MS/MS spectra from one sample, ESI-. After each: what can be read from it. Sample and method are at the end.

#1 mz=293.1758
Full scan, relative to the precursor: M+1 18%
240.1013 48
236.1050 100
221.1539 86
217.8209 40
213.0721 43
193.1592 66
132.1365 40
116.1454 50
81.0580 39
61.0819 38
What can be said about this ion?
The ion is C17H25O4-. Some main peaks are unassigned, so the spectrum may be mixed. RT 20.4 min. CE 30.

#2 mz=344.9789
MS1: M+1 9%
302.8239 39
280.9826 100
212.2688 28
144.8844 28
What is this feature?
Likely inorganic or metal-containing ion. Confidence 0.65. RT 20.3 min. CE 30.

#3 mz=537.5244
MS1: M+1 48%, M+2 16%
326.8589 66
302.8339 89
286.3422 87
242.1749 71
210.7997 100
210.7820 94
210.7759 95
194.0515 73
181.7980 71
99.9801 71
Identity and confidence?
Likely inorganic or metal-containing ion. Confidence 0.65. RT 21.2 min. CE 30.

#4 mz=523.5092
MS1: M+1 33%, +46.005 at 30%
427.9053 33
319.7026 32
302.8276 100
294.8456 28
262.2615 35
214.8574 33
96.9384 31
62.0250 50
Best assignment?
Likely inorganic or metal-containing ion. Confidence 0.65. RT 19.9 min. CE 30.

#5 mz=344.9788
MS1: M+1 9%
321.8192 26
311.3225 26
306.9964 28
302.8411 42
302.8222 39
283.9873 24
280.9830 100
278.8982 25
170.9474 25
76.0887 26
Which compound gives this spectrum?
Likely inorganic or metal-containing ion. Confidence 0.65. RT 21.3 min. CE 30.

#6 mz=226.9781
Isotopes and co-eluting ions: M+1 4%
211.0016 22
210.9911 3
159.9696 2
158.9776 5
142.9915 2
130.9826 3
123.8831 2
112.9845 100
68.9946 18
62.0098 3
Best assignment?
Likely inorganic or metal-containing ion. Confidence 0.80. RT 20.5 min. CE 30.

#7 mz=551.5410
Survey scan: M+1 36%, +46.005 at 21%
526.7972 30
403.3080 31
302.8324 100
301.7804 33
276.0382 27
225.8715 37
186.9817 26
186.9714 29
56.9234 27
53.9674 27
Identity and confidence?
Likely inorganic or metal-containing ion. Confidence 0.65. RT 20.5 min. CE 30.

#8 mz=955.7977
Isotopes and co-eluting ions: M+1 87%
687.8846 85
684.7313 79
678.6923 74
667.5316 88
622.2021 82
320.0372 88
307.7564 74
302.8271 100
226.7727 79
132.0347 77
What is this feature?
Best ion formula, uncertain: C60H107O8-. Some main peaks are unassigned, so the spectrum may be mixed. RT 20.8 min. CE 30.

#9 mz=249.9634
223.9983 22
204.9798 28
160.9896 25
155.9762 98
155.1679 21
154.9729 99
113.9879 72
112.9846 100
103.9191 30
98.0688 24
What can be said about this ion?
Likely inorganic or metal-containing ion. Confidence 0.80. The spectrum may be mixed. RT 20.6 min. CE 30.

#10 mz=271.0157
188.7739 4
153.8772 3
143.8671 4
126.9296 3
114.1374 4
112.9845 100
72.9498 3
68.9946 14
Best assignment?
Likely inorganic or metal-containing ion. Confidence 0.65. RT 20.4 min. CE 30.

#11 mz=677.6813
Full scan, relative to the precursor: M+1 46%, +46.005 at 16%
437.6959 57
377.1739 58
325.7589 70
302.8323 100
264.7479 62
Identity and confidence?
Likely inorganic or metal-containing ion. Confidence 0.65. RT 20.5 min. CE 30.

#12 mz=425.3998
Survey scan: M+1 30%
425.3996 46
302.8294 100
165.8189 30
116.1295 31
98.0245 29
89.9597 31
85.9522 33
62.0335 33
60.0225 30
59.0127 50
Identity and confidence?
Best ion formula, uncertain: C27H53O3-. Some main peaks are unassigned, so the spectrum may be mixed. RT 21.2 min. CE 30.

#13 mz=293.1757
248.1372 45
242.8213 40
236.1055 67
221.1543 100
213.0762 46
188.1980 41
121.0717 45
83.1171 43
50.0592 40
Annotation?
Best ion formula, uncertain: C17H25O4-. Some main peaks are unassigned, so the spectrum may be mixed. RT 21.2 min. CE 30.

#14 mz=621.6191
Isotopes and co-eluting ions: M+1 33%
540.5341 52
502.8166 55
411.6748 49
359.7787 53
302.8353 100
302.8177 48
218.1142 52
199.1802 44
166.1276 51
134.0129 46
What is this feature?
Likely inorganic or metal-containing ion. Confidence 0.65. RT 21.0 min. CE 30.

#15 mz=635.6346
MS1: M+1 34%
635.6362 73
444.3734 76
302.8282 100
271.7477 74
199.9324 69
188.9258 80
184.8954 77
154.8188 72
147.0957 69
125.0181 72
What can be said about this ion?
Likely inorganic or metal-containing ion. Confidence 0.65. RT 21.3 min. CE 30.

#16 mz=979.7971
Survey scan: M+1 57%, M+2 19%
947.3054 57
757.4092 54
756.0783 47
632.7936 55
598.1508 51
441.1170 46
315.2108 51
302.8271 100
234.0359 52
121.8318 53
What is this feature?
Best ion formula, uncertain: C62H107O8-. Some main peaks are unassigned, so the spectrum may be mixed. RT 20.5 min. CE 30.

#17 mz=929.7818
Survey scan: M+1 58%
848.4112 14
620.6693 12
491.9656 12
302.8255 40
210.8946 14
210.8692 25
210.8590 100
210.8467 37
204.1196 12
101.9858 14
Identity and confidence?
Best ion formula, uncertain: C58H105O8-. Some main peaks are unassigned, so the spectrum may be mixed. RT 20.8 min. CE 30.

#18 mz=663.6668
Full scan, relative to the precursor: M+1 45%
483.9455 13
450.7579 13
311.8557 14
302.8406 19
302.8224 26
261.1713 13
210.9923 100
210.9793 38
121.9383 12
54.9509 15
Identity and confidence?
Likely inorganic or metal-containing ion. Confidence 0.65. RT 21.3 min. CE 30.

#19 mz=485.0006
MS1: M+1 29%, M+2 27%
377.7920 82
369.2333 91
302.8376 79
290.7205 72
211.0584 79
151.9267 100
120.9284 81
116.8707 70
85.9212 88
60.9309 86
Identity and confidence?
Likely inorganic or metal-containing ion. Confidence 0.65. RT 20.7 min. CE 30.

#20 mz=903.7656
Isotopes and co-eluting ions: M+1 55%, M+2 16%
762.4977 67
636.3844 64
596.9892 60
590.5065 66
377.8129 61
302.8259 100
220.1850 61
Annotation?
Best ion formula, uncertain: C56H103O8-. Some main peaks are unassigned, so the spectrum may be mixed. RT 20.7 min. CE 30.

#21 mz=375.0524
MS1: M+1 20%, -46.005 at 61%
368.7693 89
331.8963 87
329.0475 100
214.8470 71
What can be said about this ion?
Likely inorganic or metal-containing ion. Confidence 0.65. RT 20.3 min. CE 30.

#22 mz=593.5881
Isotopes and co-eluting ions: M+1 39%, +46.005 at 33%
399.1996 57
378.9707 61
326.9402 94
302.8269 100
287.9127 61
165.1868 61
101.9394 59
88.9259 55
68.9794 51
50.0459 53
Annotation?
Likely inorganic or metal-containing ion. Confidence 0.65. RT 20.6 min. CE 30.

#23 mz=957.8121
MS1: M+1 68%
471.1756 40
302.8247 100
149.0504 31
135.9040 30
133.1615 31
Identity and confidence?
Best ion formula, uncertain: C60H109O8-. Some main peaks are unassigned, so the spectrum may be mixed. RT 21.1 min. CE 30.

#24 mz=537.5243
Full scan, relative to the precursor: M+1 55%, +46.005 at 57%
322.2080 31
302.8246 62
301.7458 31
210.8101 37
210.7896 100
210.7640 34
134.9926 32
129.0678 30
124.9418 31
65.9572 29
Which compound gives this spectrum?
Likely inorganic or metal-containing ion. Confidence 0.65. RT 20.5 min. CE 30.

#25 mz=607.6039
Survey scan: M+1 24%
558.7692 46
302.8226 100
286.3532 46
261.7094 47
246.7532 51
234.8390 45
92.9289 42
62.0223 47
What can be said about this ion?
Likely inorganic or metal-containing ion. Confidence 0.65. RT 21.2 min. CE 30.

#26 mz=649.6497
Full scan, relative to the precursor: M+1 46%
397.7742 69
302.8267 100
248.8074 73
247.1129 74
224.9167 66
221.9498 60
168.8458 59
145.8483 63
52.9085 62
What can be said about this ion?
Likely inorganic or metal-containing ion. Confidence 0.65. RT 20.0 min. CE 30.

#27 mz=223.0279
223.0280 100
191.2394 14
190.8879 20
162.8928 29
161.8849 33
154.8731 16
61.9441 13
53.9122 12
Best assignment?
Likely inorganic or metal-containing ion. Confidence 0.65. RT 20.4 min. CE 30.

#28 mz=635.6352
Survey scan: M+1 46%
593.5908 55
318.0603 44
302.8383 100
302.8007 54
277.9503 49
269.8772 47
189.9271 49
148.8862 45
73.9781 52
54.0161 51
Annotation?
Likely inorganic or metal-containing ion. Confidence 0.65. RT 20.3 min. CE 30.

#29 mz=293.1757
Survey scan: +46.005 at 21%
236.1051 100 C13H16O4-•
221.1539 70 C14H21O2- (loss of C3H4O2)
221.0807 50 C12H13O4- (loss of C5H12)
207.7820 69
109.1190 46
59.0767 54
Identity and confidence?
Best ion formula, uncertain: C17H25O4-. Confidence 0.88. RT 20.0 min. CE 30.

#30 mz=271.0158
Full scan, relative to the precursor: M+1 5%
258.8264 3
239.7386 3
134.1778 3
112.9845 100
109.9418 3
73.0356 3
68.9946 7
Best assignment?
Likely inorganic or metal-containing ion. Confidence 0.65. RT 20.1 min. CE 30.

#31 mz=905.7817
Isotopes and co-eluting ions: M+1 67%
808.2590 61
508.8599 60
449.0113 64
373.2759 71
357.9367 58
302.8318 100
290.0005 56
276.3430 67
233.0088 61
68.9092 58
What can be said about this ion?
Best ion formula, uncertain: C56H105O8-. Some main peaks are unassigned, so the spectrum may be mixed. RT 21.2 min. CE 30.

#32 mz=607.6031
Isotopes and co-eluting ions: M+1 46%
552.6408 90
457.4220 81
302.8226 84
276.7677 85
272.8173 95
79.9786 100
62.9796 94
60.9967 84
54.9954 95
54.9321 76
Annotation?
Likely inorganic or metal-containing ion. Confidence 0.65. RT 20.3 min. CE 30.

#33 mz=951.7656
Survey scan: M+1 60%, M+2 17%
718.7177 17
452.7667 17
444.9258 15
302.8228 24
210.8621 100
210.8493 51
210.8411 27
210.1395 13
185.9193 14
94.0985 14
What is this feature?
Best ion formula, uncertain: C60H103O8-. Some main peaks are unassigned, so the spectrum may be mixed. RT 20.1 min. CE 30.

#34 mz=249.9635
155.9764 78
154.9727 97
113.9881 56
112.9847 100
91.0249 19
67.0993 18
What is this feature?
Likely inorganic or metal-containing ion. Confidence 0.80. The spectrum may be mixed. RT 20.0 min. CE 30.

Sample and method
Mass spectrometer: Thermo Q Exactive HF-X Orbitrap
Preparation in this study: Cells treated 24 h, MTBE/methanol lipid extraction with SPLASH LIPIDOMIX internal standard; reversed phase C30 LC, Q Exactive HF-X, polarity switching, MS 200-1400 m/z.
Method: data-dependent MS2, negative mode
Run type: pooled QC
Sample: material: Hep3B Cells; chromatography: Reversed phase; Thermo Accucore C30 (150 x 2.1mm,2.6um)
Title: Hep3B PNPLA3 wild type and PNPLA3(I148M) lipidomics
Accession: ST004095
